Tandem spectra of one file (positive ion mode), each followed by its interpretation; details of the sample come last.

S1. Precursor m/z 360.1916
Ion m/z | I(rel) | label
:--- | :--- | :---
116.0674 | 10 | 
120.0819 | 5 | C8H10N+
217.1329 | 44 | C13H17N2O+
245.1278 | 100 | C14H17N2O2+
246.1301 | 15 | 
263.1380 | 27 | C14H19N2O3+ (C5H7NO lost)
264.1403 | 4 | 
360.1916 | 80 | C19H26N3O4+ precursor
Interpretation: Likely Pro-Phe-Pro, O=C(NC(Cc1ccccc1)C(=O)N1CCCC1C(=O)O)C1CCCN1 or a close isomer (C19H25N3O4, [M+H]+). Confidence 0.71. Elutes at 2.4 min.
Candidates for C19H25N3O4 [M+H]+, with the chance of each: Pro-Phe-Pro, O=C(NC(Cc1ccccc1)C(=O)N1CCCC1C(=O)O)C1CCCN1 (71%); Phe-Pro-Pro, NC(Cc1ccccc1)C(=O)N1CCCC1C(=O)N1CCCC1C(=O)O (8%); other (21%)

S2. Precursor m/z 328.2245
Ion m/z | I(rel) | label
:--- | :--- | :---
121.1610 | 5 | 
136.0884 | 17 | 
170.0855 | 15 | 
181.1600 | 15 | C12H21O+
185.1573 | 12 | 
197.0989 | 10 | 
229.1541 | 100 | C11H21N2O3+ (C5H9NO lost)
230.1648 | 14 | C14H20N3+ (C2H10O4 lost)
267.0723 | 13 | 
283.0200 | 15 | 
286.2736 | 17 | 
298.2470 | 7 | 
311.0794 | 10 | 
328.2237 | 82 | C16H30N3O4+ precursor
Interpretation: Likely formula C16H29N3O4 ([M+H]+, ion C16H30N3O4+). A better scan would help confirm this. Confidence 0.74. Elutes at 2.4 min.
Candidates for C16H29N3O4 [M+H]+, with the chance of each: Diprotin B, CC(C)CC(NC(=O)C1CCCN1C(=O)C(N)C(C)C)C(=O)O (25%); CCC(C)C(NC(=O)C1CCCN1C(=O)C(N)C(C)C)C(=O)O (14%); Val-Leu-Pro, CC(C)CC(NC(=O)C(N)C(C)C)C(=O)N1CCCC1C(=O)O (3%); other (58%)

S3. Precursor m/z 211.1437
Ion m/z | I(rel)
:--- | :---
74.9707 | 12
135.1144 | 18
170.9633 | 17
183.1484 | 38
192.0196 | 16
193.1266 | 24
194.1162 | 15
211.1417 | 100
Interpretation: Likely formula C11H18N2O2 ([M+H]+, ion C11H19N2O2+). Elutes at 2.4 min.

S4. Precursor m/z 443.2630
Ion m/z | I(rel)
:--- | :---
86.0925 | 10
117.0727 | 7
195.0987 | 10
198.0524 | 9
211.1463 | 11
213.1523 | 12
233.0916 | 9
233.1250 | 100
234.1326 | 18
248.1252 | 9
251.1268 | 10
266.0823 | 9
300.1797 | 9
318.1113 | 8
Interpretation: Ion formula C22H36N4NaO4+; adduct and structure open. A better scan would help confirm this. Confidence 0.94. Elutes at 2.6 min.

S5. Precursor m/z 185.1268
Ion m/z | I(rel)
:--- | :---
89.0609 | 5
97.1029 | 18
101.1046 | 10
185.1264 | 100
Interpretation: Ion formula probably C9H17N2O2+. Elutes at 2.3 min.

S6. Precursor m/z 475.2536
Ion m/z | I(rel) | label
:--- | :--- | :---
106.0525 | 12 | 
183.1572 | 10 | 
197.1291 | 15 | C10H17N2O2+
215.0675 | 9 | 
215.1371 | 14 | C10H19N2O3+
216.1006 | 9 | C13H14NO2+
233.1271 | 16 | C13H17N2O2+
242.1643 | 11 | C15H20N3+
261.1244 | 9 | 
262.1333 | 14 | 
267.0596 | 10 | C11H11N2O6+
314.1762 | 9 | 
361.1953 | 11 | 
475.2589 | 100 | C24H35N4O6+ precursor
Interpretation: Likely formula C24H34N4O6 ([M+H]+, ion C24H35N4O6+). A better scan would help confirm this. Confidence 0.90. Elutes at 2.5 min.
Candidates for C24H34N4O6 [M+H]+, with the chance of each: CC(C)C(N)C(=O)N1CCCC1C(=O)NC(Cc1ccc(O)cc1)C(=O)N1CCCC1C(=O)O (in silico) (15%); other (85%)

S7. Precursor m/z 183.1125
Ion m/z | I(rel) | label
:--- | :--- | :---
98.0971 | 5 | C6H12N+ (C3H3NO2 lost)
99.0986 | 4 | 
127.1207 | 9 | C7H15N2+ (C2O2 lost)
141.9526 | 3 | 
155.0943 | 8 | 
155.1181 | 60 | C8H15N2O+ (CO lost)
156.1243 | 8 | 
159.9706 | 13 | 
177.9794 | 5 | 
183.1131 | 100 | C9H15N2O2+ precursor
Interpretation: Likely formula C9H14N2O2 ([M+H]+, ion C9H15N2O2+). A better scan would help confirm this. Confidence 0.79. Elutes at 2.4 min.

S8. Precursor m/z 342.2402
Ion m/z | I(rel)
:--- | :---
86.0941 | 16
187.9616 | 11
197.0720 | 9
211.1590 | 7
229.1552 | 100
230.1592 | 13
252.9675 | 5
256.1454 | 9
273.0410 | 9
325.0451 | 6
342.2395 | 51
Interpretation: Likely formula C17H31N3O4 ([M+H]+, ion C17H32N3O4+). A better scan would help confirm this. Confidence 0.89. Elutes at 2.6 min.
Candidates for C17H31N3O4 [M+H]+, with the chance of each: diprotin A, CCC(C)C(N)C(=O)N1CCCC1C(=O)NC(C(=O)O)C(C)CC (32%); Leu-Pro-Ile, CCC(C)C(NC(=O)C1CCCN1C(=O)C(N)CC(C)C)C(=O)O (4%); Ile-Pro-Leu, CCC(C)C(N)C(=O)N1CCCC1C(=O)NC(CC(C)C)C(=O)O (3%); other (61%)

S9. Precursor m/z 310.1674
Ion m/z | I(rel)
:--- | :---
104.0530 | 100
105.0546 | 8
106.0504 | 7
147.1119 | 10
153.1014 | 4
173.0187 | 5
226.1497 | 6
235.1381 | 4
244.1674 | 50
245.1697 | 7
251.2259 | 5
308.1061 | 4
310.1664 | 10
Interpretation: Tentative formulas, best first: C13H28NO5S+ (score 0.08, explains 50%). Elutes at 2.5 min.

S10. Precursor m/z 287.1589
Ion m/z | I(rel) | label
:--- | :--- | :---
95.0820 | 12 | 
116.0702 | 100 | C5H10NO2+
117.0775 | 10 | 
120.0783 | 15 | 
157.0861 | 12 | C8H13O3+
168.0801 | 13 | C12H10N+
197.1079 | 17 | C13H13N2+ (H10O5 lost)
214.1293 | 59 | 
215.1369 | 10 | C10H19N2O3+ (C3H4O2 lost)
223.0912 | 12 | 
245.1832 | 19 | 
274.1606 | 24 | 
283.0170 | 19 | 
285.2715 | 12 | 
Interpretation: Likely formula C13H22N2O5 ([M+H]+, ion C13H23N2O5+). A better scan would help confirm this. Confidence 0.73. Elutes at 2.5 min.

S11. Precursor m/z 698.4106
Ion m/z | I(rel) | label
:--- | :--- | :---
183.1567 | 21 | 
199.1062 | 27 | C9H15N2O3+
211.1376 | 18 | 
217.1194 | 64 | 
244.1341 | 23 | 
268.1638 | 18 | C13H22N3O3+
294.2036 | 14 | 
312.1931 | 27 | 
352.1940 | 15 | 
383.2041 | 15 | 
482.2921 | 22 | 
528.2982 | 48 | 
561.3653 | 14 | 
698.4097 | 100 | C32H56N7O10+ precursor
Interpretation: Likely formula C32H55N7O10 ([M+H]+, ion C32H56N7O10+). A better scan would help confirm this. Confidence 0.86. Elutes at 2.5 min.

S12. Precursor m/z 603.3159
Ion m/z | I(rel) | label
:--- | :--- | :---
169.1431 | 10 | C8H17N4+
197.1353 | 11 | 
233.0761 | 11 | 
236.1428 | 11 | C17H18N+
244.0702 | 10 | C12H10N3O3+
244.1316 | 37 | C15H18NO2+
291.1461 | 15 | 
338.1931 | 13 | 
375.1507 | 13 | 
407.1913 | 15 | 
422.1061 | 11 | 
482.9570 | 13 | 
499.3654 | 15 | 
603.3069 | 100 | C29H43N6O8+ precursor
Interpretation: Likely formula C29H42N6O8 ([M+H]+, ion C29H43N6O8+). A better scan would help confirm this. Confidence 0.70. Elutes at 2.3 min.
Candidates for C29H42N6O8 [M+H]+, with the chance of each: CC(C)C(N)C(=O)N1CCCC1C(=O)NC(Cc1ccc(O)cc1)C(=O)N1CCCC1C(=O)NC(CCC(N)=O)C(=O)O (29%); other (71%)

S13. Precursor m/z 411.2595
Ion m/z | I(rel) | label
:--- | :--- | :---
112.1141 | 12 | 
147.0535 | 16 | C8H7N2O+
169.1338 | 22 | C9H17N2O+
182.0204 | 12 | 
197.1325 | 17 | C15H17+
209.0709 | 13 | C13H9N2O+
215.1382 | 90 | C10H19N2O3+
224.1555 | 16 | 
229.0942 | 12 | 
230.1625 | 15 | C14H20N3+
298.1829 | 28 | 
312.1600 | 14 | 
323.1724 | 12 | C15H23N4O4+ (C5H12O lost)
411.2571 | 100 | C20H35N4O5+ precursor
Interpretation: Likely formula C20H34N4O5 ([M+H]+, ion C20H35N4O5+). A better scan would help confirm this. Confidence 0.80. Elutes at 2.6 min.

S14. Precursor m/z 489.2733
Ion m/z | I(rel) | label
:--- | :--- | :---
136.0726 | 25 | 
171.0343 | 16 | 
180.0627 | 17 | 
183.1496 | 18 | C10H19N2O+
199.1089 | 16 | 
211.1339 | 27 | C12H19O3+
212.1392 | 35 | C10H18N3O2+
233.1245 | 28 | C8H17N4O4+
234.1357 | 21 | 
252.0731 | 16 | 
261.1189 | 18 | C9H17N4O5+
296.1512 | 18 | 
471.1675 | 17 | 
489.2723 | 100 | C25H37N4O6+ precursor
Interpretation: Likely formula C25H36N4O6 ([M+H]+, ion C25H37N4O6+). A better scan would help confirm this. Confidence 0.73. Elutes at 2.6 min.
Candidates for C25H36N4O6 [M+H]+, with the chance of each: CC(C)CC(N)C(=O)N1CCCC1C(=O)NC(Cc1ccc(O)cc1)C(=O)N1CCCC1C(=O)O (24%); CCC(C)C(N)C(=O)N1CCCC1C(=O)NC(Cc1ccc(O)cc1)C(=O)N1CCCC1C(=O)O (in silico) (4%); other (72%)

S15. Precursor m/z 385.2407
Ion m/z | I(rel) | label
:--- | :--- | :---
110.0726 | 9 | 
155.0829 | 20 | 
171.1135 | 9 | C8H15N2O2+
215.1386 | 100 | C10H19N2O3+
216.1443 | 17 | 
217.1246 | 6 | 
235.1251 | 8 | 
268.1601 | 10 | 
269.1669 | 12 | C17H21N2O+
272.1594 | 25 | C12H22N3O4+
286.1751 | 10 | C13H24N3O4+ (C5H9NO lost)
296.1479 | 7 | C15H22NO5+ (C3H11N3 lost)
367.2433 | 7 | 
385.2422 | 69 | C18H33N4O5+ precursor
Interpretation: Likely formula C18H32N4O5 ([M+H]+, ion C18H33N4O5+). Class: Polypeptides. A better scan would help confirm this. Confidence 0.92. Elutes at 2.4 min.
Candidates for C18H32N4O5 [M+H]+, with the chance of each: CCC(C)C(N)C(=O)NCC(=O)N1CCCC1C(=O)NC(C(=O)O)C(C)C (in silico) (6%); CC(C)CC(N)C(=O)NCC(=O)N1CCCC1C(=O)NC(C(=O)O)C(C)C (in silico) (6%); other (88%)

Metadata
Organism or sample type: Staphylococcus aureus
MS platform: maXis
Clinical group: atopic dermatitis
Material: bacterial isolate extract
Extract: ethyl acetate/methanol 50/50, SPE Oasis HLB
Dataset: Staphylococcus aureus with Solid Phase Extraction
